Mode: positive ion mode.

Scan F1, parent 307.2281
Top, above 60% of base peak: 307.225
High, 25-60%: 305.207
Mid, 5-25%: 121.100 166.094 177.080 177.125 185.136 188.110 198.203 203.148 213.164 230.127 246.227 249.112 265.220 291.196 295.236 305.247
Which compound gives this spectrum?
Best ion formula, uncertain: C19H31O3+. A better scan would help confirm this. RT = 370 s

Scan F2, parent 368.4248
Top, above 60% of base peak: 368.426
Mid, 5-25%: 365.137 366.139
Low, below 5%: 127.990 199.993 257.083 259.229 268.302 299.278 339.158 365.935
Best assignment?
Best ion formula, uncertain: C25H54N+. RT = 520 s

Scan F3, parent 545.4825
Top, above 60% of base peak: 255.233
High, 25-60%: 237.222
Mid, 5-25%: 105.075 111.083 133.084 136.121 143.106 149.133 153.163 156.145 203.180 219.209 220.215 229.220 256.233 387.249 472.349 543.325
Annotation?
Best ion formula, uncertain: C32H65O6+. A better scan would help confirm this. RT = 356 s

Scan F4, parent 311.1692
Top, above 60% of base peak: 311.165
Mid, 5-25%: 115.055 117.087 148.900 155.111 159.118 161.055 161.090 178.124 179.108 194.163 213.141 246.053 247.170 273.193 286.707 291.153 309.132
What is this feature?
Best ion formula, uncertain: C13H27O8+. The call may need more than this one scan. RT = 265 s

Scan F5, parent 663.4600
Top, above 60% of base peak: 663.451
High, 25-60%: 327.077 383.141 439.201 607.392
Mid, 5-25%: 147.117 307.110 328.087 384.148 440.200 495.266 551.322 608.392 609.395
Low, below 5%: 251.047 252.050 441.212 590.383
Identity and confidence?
Neutral losses: C4H8 to 607.392. Best ion formula, uncertain: C42H64O4P+. RT = 523 s.
Ranked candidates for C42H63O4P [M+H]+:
  0.21 Tris(2,4-di-tert-butylphenyl)phosphate, CC(C)(C)c1ccc(OP(=O)(Oc2ccc(C(C)(C)C)cc2C(C)(C)C)Oc2ccc(C(C)(C)C)cc2C(C)(C)C)c(C(C)(C)C)c1
  0.79 something else

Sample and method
Sample origin: Homo sapiens
Instrument: maXis
Study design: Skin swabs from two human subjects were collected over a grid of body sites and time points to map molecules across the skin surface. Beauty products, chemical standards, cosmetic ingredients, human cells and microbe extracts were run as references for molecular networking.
Material: skin swab
Data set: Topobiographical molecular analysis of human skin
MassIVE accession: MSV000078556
